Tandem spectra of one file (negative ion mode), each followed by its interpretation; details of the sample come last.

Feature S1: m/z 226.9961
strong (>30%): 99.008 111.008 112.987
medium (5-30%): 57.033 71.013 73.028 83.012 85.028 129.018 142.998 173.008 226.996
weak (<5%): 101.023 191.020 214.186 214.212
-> Ion C6H8ClO7-, likely [M-H]- of C6H9ClO7; structure open. (p = 0.81). Elutes at 5.1 min. Energy setting: 30.
Chance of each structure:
O=C1OC(C(O)CO)C2(O)OC12O as [M+Cl]-, p=8%
5-[(1S)-1,2-dihydroxyethyl]-4-hydroperoxyoxolane-2,3-dione, O=C1OC(C(O)CO)C(OO)C1=O as [M+Cl]-, p=7%
5-[(1S)-1,2-dihydroxyethyl]-3,3-dihydroxyoxolane-2,4-dione, O=C1OC(C(O)CO)C(=O)C1(O)O as [M+Cl]-, p=6%
O=C(O)C(O)C(O)C(Cl)C(O)C(=O)O as [M-H]- (in silico), p=4%
not listed, p=75%
Peak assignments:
57.033 C3H5O-
71.013 C3H3O2-
73.028 C3H5O2-
83.012 C4H3O2-
85.028 C4H5O2-
99.008 C4H3O3-
111.008 C5H3O3-
112.987 C4HO4-
129.018 C5H5O4- (CH3ClO3 lost)
142.998 C5H3O5- (CH5ClO2 lost)
173.008 C6H5O6- (H3ClO lost)
226.996 precursor

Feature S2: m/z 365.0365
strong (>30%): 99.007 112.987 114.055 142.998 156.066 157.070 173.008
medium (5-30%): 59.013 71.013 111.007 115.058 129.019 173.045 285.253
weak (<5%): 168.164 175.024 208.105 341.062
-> Best ion formula, uncertain: C12H13O13-. Another ion of the same compound would help confirm this. (p = 0.88). Elutes at 5.1 min. Energy setting: 30.
Peak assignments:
59.013 C2H3O2-
71.013 C3H3O2-
99.007 C4H3O3-
111.007 C5H3O3-
112.987 C4HO4-
129.019 C5H5O4-
142.998 C5H3O5-
173.008 C6H5O6-
175.024 C6H7O6-

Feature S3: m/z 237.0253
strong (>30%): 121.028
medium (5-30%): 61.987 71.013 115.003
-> Best ion formula, uncertain: C7H9O9-. Another ion of the same compound would help confirm this. The spectrum may be mixed. Elutes at 5.1 min. Energy setting: 30.

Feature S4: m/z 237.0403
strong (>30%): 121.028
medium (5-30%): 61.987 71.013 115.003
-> Tentatively 2-(benzoyloxy)butanedioic acid, O=C(O)CC(OC(=O)c1ccccc1)C(=O)O (C11H10O6, [M-H]-). (p = 0.70). Elutes at 5.1 min. Energy setting: 30.
Chance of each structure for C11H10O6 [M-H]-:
2-(benzoyloxy)butanedioic acid, O=C(O)CC(OC(=O)c1ccccc1)C(=O)O, p=70%
not listed, p=30%
Peak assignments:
71.013 C3H3O2-
115.003 C4H3O4-
121.028 C7H5O2-

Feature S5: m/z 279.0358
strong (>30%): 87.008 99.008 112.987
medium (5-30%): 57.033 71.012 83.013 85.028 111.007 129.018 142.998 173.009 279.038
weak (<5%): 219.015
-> Best ion formula, uncertain: C9H11O10-. Another ion of the same compound would help confirm this. (p = 0.90). Elutes at 5.1 min. Energy setting: 30.
Peak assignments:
57.033 C3H5O-
71.012 C3H3O2-
83.013 C4H3O2-
85.028 C4H5O2-
87.008 C3H3O3-
99.008 C4H3O3-
111.007 C5H3O3-
112.987 C4HO4-
129.018 C5H5O4-
142.998 C5H3O5-
173.009 C6H5O6-

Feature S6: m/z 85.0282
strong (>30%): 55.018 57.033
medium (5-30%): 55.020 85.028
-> Ion C4H5O2-, likely [M-H]- of C4H6O2; structure open. (p = 0.72). Elutes at 5.1 min. Energy setting: 30.
Peak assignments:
55.018 C3H3O- (CH2O lost)
57.033 C3H5O- (CO lost)
85.028 precursor

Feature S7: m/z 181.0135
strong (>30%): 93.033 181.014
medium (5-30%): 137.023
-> Ion C8H5O5-, likely [M-H]- of C8H6O5; structure open. (p = 0.86). Elutes at 5.1 min. Energy setting: 30.
Chance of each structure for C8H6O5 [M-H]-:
2-hydroxyisophthalic acid, O=C(O)c1cccc(C(=O)O)c1O, p=22%
4-Hydroxyisophthalic acid, O=C(O)c1ccc(O)c(C(=O)O)c1, p=8%
5-Hydroxyisophthalic acid, O=C(O)c1cc(O)cc(C(=O)O)c1, p=7%
3-Hydroxyphthalic acid, O=C(O)c1cccc(O)c1C(=O)O, p=6%
2-Hydroxyterephthalic acid, O=C(O)c1ccc(C(=O)O)c(O)c1, p=5%
not listed, p=52%
Peak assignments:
93.033 C6H5O- (C2O4 lost)
137.023 C7H5O3- (CO2 lost)
181.014 precursor

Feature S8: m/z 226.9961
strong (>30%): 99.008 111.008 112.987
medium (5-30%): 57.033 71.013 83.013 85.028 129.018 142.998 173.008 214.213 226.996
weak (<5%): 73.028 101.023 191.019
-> Ion C6H8ClO7-, likely [M-H]- of C6H9ClO7; structure open. (p = 0.81). Elutes at 5.1 min. Energy setting: 30.
Chance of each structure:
O=C1OC(C(O)CO)C2(O)OC12O as [M+Cl]-, p=8%
5-[(1S)-1,2-dihydroxyethyl]-4-hydroperoxyoxolane-2,3-dione, O=C1OC(C(O)CO)C(OO)C1=O as [M+Cl]-, p=7%
5-[(1S)-1,2-dihydroxyethyl]-3,3-dihydroxyoxolane-2,4-dione, O=C1OC(C(O)CO)C(=O)C1(O)O as [M+Cl]-, p=6%
O=C(O)C(O)C(O)C(Cl)C(O)C(=O)O as [M-H]- (in silico), p=4%
not listed, p=75%
Peak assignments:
57.033 C3H5O-
71.013 C3H3O2-
73.028 C3H5O2-
83.013 C4H3O2-
85.028 C4H5O2-
99.008 C4H3O3-
111.008 C5H3O3-
112.987 C4HO4-
129.018 C5H5O4- (CH3ClO3 lost)
142.998 C5H3O5- (CH5ClO2 lost)
173.008 C6H5O6- (H3ClO lost)
191.019 C6H7O7- (HCl lost)
226.996 precursor

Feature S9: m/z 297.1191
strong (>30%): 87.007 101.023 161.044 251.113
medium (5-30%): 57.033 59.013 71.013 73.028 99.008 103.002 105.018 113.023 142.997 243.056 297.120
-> Ion formula C11H21O9-; adduct and structure open. (p = 1.00). Elutes at 5.1 min. Energy setting: 30.
Peak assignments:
57.033 C3H5O-
59.013 C2H3O2-
71.013 C3H3O2-
73.028 C3H5O2-
87.007 C3H3O3-
99.008 C4H3O3-
101.023 C4H5O3-
103.002 C3H3O4-
105.018 C3H5O4-
113.023 C5H5O3-
142.997 C5H3O5-
161.044 C6H9O5-
297.120 precursor

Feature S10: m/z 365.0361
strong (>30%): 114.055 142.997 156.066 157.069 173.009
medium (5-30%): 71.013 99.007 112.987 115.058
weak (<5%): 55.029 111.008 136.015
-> Best ion formula, uncertain: C12H13O13-. Another ion of the same compound would help confirm this. Much of the strong signal is not assigned to this ion. Elutes at 5.1 min. Energy setting: 30.

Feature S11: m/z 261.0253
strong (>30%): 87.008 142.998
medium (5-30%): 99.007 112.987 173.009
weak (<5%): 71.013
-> Ion C9H9O9-, likely [M-H]- of C9H10O9; structure open. (p = 0.86). Elutes at 5.2 min. Energy setting: 30.
Peak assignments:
87.008 C3H3O3-
99.007 C4H3O3-
112.987 C4HO4-
142.998 C5H3O5-
173.009 C6H5O6- (C3H4O3 lost)

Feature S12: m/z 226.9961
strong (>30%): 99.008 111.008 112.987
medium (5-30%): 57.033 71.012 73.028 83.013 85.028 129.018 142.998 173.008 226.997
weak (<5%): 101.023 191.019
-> Ion C6H8ClO7-, likely [M-H]- of C6H9ClO7; structure open. (p = 0.81). Elutes at 5.2 min. Energy setting: 30.
Chance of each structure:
O=C1OC(C(O)CO)C2(O)OC12O as [M+Cl]-, p=8%
5-[(1S)-1,2-dihydroxyethyl]-4-hydroperoxyoxolane-2,3-dione, O=C1OC(C(O)CO)C(OO)C1=O as [M+Cl]-, p=7%
5-[(1S)-1,2-dihydroxyethyl]-3,3-dihydroxyoxolane-2,4-dione, O=C1OC(C(O)CO)C(=O)C1(O)O as [M+Cl]-, p=6%
O=C(O)C(O)C(O)C(Cl)C(O)C(=O)O as [M-H]- (in silico), p=4%
not listed, p=75%
Peak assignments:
57.033 C3H5O-
71.012 C3H3O2-
73.028 C3H5O2-
83.013 C4H3O2-
85.028 C4H5O2-
99.008 C4H3O3-
111.008 C5H3O3-
112.987 C4HO4-
129.018 C5H5O4- (CH3ClO3 lost)
142.998 C5H3O5- (CH5ClO2 lost)
173.008 C6H5O6- (H3ClO lost)
226.997 precursor

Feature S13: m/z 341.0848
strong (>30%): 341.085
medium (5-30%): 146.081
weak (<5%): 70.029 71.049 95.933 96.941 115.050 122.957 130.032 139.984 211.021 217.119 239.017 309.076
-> Fragments with one fitting formula: 146.081 C6H12NO3-, 70.029 C3H4NO-. No confident formula. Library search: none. Elutes at 5.2 min. Energy setting: 30.

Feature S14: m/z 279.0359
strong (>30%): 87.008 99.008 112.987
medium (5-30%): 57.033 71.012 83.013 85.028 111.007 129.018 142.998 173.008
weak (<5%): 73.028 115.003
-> Best ion formula, uncertain: C9H11O10-. Another ion of the same compound would help confirm this. (p = 0.89). Elutes at 5.2 min. Energy setting: 30.
Peak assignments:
57.033 C3H5O-
71.012 C3H3O2-
83.013 C4H3O2-
85.028 C4H5O2-
87.008 C3H3O3-
99.008 C4H3O3-
111.007 C5H3O3-
112.987 C4HO4-
129.018 C5H5O4-
142.998 C5H3O5-
173.008 C6H5O6-

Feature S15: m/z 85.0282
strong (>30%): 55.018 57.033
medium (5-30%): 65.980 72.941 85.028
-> Ion C4H5O2-, likely [M-H]- of C4H6O2; structure open. (p = 0.72). Elutes at 5.2 min. Energy setting: 30.
Peak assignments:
55.018 C3H3O- (CH2O lost)
57.033 C3H5O- (CO lost)
85.028 precursor

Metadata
Organism or sample type: Arabidopsis thaliana
Acquired on: Thermo Q Exactive HF hybrid Orbitrap
Preparation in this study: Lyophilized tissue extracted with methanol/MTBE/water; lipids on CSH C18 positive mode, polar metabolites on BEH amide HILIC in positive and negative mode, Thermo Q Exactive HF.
Method: HILIC amide, negative mode
Material: plant tissue
Dataset: Arabidopsis Nit1 knockout metabolomics
Accession: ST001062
